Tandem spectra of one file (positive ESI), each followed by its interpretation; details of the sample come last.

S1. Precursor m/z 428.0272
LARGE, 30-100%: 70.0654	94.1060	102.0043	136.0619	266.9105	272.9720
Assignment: Likely inorganic or metal-containing ion. A better scan would help confirm this. (p = 0.78) The spectrum may be mixed. Observed at 11.9 min. Energy setting: 50.

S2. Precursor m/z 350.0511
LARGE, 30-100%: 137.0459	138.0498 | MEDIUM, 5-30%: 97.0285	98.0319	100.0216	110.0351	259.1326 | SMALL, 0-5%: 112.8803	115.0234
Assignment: Small ions: 137.0459 C5H5N4O+, 110.0351 C4H4N3O+, 97.0285 C5H5O2+. The spectrum may be mixed. Observed at 11.9 min. Energy setting: 50.

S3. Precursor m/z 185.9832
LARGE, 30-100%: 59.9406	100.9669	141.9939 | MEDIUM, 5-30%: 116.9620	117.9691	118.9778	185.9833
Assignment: Likely inorganic or metal-containing ion. (p = 0.80). Observed at 12.0 min. Energy setting: 50.

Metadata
Acquired on: Thermo Orbitrap Exploris 240
Run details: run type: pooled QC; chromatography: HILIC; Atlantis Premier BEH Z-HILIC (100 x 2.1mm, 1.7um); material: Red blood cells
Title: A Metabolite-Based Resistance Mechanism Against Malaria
